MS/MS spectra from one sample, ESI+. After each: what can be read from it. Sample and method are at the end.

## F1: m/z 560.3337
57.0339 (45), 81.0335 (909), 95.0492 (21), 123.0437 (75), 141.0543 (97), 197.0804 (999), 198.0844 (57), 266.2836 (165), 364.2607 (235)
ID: Tentative composition C28H51NO8P+. This ion alone may not settle the call. (p = 0.77). Retention 6.6 min.

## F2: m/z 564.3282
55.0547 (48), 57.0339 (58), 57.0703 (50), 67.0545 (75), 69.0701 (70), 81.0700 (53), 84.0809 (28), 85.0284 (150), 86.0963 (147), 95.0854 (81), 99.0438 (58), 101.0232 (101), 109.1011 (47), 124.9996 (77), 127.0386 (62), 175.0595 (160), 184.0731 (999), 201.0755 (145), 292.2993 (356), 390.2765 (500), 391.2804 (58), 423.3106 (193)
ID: Tentative composition C27H51NO9P+. A better scan would help confirm this. (p = 0.75). Retention 6.6 min.

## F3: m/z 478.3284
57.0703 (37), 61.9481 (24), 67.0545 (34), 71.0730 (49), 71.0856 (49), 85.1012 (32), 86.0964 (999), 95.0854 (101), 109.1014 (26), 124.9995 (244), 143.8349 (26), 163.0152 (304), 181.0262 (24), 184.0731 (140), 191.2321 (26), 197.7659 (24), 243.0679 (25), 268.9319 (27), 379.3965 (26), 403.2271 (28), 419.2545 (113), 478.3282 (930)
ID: Probably LPC 16:0, C24H50NO7P, as [M+H-H2O]+. (p = 0.80). Retention 6.6 min.

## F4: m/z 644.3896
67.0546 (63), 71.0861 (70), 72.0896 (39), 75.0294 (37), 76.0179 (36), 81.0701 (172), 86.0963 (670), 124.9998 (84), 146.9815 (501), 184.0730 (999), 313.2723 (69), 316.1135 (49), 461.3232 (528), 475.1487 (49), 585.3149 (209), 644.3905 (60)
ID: Tentative composition C31H60NNaO9P+. (p = 0.74). Retention 6.6 min.

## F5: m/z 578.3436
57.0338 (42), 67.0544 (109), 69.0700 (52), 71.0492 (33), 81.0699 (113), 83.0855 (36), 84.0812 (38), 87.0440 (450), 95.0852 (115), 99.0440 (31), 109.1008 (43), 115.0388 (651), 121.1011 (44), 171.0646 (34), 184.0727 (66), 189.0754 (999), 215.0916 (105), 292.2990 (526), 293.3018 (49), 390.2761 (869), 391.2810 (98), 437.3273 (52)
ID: Tentative composition C28H53NO9P+. (p = 0.81). Retention 6.6 min.

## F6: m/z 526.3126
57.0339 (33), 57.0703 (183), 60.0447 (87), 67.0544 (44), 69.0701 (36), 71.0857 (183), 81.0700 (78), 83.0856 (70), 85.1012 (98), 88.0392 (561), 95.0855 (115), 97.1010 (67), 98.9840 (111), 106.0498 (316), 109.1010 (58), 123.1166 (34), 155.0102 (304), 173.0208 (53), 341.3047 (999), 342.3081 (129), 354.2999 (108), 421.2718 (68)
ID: Tentatively the lipid LPS 18:0 (C24H48NO9P, [M+H]+). (p = 0.70). Retention 6.7 min.

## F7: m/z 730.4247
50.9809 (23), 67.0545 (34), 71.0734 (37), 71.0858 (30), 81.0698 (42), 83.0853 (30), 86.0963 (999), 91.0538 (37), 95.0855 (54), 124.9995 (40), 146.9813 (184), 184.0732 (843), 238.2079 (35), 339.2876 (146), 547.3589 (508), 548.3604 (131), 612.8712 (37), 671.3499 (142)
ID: Tentative composition C35H66NNaO11P+. Retention 6.7 min.

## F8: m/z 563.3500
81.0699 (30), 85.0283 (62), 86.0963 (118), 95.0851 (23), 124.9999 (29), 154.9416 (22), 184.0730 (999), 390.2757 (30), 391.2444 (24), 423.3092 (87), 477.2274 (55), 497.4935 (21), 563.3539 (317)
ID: Tentative formulas, best first: C31H51N2O5S+ (75% of fragment height). By mass alone: 86.0963 C5H12N+, 85.0283 C4H5O2+. Retention 6.7 min.

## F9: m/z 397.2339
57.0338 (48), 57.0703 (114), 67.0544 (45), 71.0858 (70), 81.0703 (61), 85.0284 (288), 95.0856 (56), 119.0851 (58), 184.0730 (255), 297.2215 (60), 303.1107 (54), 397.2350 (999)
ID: Tentative formulas, best first: C18H38O7P+ (85% of fragment height); C23H34NaO4+ (93% of fragment height). The first would be C18H37O7P as [M+H]+. By mass alone: 85.0284 C4H5O2+, 71.0858 C5H11+, 57.0703 C4H9+. Retention 6.7 min.

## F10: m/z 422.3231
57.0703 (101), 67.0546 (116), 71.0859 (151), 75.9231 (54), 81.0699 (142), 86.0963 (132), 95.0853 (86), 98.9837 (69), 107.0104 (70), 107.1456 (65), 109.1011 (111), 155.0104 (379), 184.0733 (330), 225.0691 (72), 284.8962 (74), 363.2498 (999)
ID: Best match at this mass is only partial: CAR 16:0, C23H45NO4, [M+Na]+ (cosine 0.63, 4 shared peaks). Tentative formulas, best first: C23H45NNaO4+ (88% of fragment height). Neutral losses: C3H9N to 363.2498. By mass alone: 86.0963 C5H12N+, 81.0699 C6H9+, 71.0859 C5H11+. Retention 6.7 min.

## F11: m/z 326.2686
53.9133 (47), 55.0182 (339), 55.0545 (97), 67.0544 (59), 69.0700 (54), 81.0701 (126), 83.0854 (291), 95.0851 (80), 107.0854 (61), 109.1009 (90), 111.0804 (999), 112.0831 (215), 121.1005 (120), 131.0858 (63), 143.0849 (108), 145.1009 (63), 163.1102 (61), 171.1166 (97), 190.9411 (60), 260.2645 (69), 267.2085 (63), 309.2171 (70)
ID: Tentative composition C19H36NO3+. (p = 0.86). Retention 6.7 min.

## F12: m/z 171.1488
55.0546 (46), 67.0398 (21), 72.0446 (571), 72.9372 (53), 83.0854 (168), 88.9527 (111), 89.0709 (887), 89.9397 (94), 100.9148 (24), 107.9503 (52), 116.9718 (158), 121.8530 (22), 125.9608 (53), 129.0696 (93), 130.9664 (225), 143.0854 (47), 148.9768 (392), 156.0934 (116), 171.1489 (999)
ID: [M+H]+ of C9H18N2O; best candidate, uncertain: 3-Cyclohexyl-1,1-dimethylurea, CN(C)C(=O)NC1CCCCC1. (p = 0.58). Retention 6.7 min.
Structure candidates for C9H18N2O [M+H]+, most likely first: 3-Cyclohexyl-1,1-dimethylurea, CN(C)C(=O)NC1CCCCC1: 0.58; other: 0.42

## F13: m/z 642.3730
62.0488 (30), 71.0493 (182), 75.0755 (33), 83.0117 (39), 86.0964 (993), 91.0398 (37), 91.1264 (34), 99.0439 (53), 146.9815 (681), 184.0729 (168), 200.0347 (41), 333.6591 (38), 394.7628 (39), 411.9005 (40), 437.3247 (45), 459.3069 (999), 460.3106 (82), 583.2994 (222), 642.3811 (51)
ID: Tentative composition C31H58NNaO9P+. Retention 6.8 min.

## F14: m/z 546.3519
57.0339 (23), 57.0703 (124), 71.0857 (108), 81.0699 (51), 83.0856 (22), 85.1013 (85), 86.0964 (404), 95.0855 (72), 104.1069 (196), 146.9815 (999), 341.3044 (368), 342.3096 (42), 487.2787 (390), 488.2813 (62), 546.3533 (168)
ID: Ion C26H54NNaO7P+, likely [M+Na]+ of C26H54NO7P; structure open. Class: Glycerophospholipids. (p = 1.00). Retention 6.8 min.

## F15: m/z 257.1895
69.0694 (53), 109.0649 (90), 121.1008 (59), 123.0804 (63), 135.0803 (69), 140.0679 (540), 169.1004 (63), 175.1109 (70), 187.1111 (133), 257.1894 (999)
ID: Tentative composition C18H25O+. (p = 0.50). Retention 6.8 min.
Structure candidates for C18H24O [M+H]+, most likely first: 5,5,8,8-tetramethyl-3,4,6,7-tetrahydro-2H-anthracen-1-one, CC1(C)CCC(C)(C)c2cc3c(cc21)CCCC3=O: 0.11; C=C1CCCC2(C)c3cc(OC)c(C)cc3CCC12: 0.03; other: 0.86

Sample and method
Species: Mus musculus
Acquired on: Q Exactive
Preparation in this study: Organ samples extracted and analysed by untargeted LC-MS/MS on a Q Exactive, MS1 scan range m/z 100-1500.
Sex: female
Title: ABX 3D Mouse Plates 22-28
Accession: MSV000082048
